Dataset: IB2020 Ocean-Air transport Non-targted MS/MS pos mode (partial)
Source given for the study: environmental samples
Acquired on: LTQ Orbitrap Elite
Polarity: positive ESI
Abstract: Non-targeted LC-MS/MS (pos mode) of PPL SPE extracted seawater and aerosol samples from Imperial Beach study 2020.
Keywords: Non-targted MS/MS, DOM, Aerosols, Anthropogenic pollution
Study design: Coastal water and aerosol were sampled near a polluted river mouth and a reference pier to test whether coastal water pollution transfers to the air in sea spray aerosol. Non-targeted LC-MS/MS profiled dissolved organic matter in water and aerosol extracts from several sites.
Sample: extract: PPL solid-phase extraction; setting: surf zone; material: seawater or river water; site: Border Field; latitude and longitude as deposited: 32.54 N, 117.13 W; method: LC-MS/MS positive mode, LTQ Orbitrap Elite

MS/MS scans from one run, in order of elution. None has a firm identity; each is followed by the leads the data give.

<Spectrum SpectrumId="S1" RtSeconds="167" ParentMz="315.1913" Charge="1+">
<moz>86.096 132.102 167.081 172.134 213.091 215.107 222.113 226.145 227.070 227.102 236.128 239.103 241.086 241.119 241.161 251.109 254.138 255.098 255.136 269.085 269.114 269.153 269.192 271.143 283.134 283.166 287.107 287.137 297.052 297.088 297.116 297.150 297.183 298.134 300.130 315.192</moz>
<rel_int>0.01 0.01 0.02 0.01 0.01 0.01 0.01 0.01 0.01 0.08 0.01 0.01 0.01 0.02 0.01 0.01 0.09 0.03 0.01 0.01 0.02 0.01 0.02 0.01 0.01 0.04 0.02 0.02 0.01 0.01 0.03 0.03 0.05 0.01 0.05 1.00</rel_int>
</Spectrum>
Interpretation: Fragments with one fitting formula: 167.081 C8H11N2O2+, 86.096 C5H12N+. Formula: undetermined. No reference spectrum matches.

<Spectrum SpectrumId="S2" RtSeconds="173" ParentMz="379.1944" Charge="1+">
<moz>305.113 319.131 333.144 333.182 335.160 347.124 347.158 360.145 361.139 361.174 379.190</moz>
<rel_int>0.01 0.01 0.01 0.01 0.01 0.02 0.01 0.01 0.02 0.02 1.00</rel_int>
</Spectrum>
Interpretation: The ion is C15H32NaO9+. This ion alone may not settle the call.

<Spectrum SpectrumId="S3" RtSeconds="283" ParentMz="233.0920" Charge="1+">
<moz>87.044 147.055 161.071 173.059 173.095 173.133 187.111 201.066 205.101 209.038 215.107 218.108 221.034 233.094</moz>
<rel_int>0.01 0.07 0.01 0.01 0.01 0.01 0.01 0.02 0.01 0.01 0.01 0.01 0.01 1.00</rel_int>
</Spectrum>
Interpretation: Losses from the precursor: CH4O to 201.066. Candidate ion formulas, none certain: C12H13N2O3+ 0.85. The first would be C12H12N2O3 as [M+H]+. If C12H13N2O3+: assigned ions: 201.066 C11H9N2O2+, 173.059 C11H9O2+, 161.071 C9H9N2O+, 147.055 C8H7N2O+, 87.044 C4H7O2+. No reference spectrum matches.

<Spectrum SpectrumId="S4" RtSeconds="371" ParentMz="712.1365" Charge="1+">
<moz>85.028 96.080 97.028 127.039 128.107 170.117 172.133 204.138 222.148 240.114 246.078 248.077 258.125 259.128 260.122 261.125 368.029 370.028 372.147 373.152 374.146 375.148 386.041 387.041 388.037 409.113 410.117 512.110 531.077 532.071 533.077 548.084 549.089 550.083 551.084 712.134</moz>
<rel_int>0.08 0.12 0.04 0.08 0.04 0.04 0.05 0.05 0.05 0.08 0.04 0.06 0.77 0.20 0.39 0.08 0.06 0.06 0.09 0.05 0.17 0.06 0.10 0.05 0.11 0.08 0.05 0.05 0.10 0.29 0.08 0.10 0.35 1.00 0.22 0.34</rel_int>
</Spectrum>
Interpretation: Losses from the precursor: C6H10O5 to 550.083, C6H12O6 to 532.071. Fragments with one fitting formula: 127.039 C6H7O3+, 96.080 C6H10N+, 85.028 C4H5O2+. Formula: undetermined. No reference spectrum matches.

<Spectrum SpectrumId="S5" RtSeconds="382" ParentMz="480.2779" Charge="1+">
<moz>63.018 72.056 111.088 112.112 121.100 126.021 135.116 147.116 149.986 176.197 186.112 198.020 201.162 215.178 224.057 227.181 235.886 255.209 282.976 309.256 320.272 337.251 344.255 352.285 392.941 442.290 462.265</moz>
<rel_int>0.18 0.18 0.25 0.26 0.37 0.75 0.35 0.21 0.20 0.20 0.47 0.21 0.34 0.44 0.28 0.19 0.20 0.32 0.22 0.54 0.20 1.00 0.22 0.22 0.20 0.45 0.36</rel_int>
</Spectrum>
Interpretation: Losses from the precursor: H2O to 462.265. Fragments with one fitting formula: 112.112 C7H14N+. Formula: undetermined. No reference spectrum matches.

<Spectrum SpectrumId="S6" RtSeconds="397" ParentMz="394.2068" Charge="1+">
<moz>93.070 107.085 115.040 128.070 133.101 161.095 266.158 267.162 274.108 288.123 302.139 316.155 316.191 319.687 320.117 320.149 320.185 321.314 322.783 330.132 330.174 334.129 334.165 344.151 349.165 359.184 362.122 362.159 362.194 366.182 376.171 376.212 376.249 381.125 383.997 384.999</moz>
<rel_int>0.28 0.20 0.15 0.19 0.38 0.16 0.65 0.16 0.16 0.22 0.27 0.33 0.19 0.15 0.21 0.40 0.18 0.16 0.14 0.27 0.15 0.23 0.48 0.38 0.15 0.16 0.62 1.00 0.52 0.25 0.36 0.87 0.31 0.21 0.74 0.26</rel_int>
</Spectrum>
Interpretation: The ion is C17H32NO9+. This ion alone may not settle the call.

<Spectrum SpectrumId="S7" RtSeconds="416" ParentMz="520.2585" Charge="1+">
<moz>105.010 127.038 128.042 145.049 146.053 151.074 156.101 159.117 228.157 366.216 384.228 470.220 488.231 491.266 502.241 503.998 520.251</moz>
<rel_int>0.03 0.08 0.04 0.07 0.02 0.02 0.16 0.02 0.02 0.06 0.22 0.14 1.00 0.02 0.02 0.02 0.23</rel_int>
<label>"" "C6H7O3+" "" "C6H9O4+" "" "" "C8H14NO2+" "" "" "" "C21H35ClNO3+" "C25H38Cl2NO3+" "C25H40Cl2NO4+" "" "" "" "C26H44Cl2NO5+ precursor"</label>
</Spectrum>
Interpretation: Tentative composition C26H44Cl2NO5+.

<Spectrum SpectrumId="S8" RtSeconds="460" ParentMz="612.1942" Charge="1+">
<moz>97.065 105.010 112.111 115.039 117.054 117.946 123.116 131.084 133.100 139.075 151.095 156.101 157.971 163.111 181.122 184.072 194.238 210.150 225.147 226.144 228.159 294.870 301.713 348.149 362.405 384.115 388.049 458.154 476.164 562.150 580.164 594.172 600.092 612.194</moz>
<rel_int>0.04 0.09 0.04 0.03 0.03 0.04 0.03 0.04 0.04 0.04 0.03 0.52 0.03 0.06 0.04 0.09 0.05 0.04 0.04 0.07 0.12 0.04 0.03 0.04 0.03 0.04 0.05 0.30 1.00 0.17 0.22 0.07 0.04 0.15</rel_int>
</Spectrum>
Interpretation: Fragments with one fitting formula: 163.111 C11H15O+, 156.101 C8H14NO2+. Formula: undetermined. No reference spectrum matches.
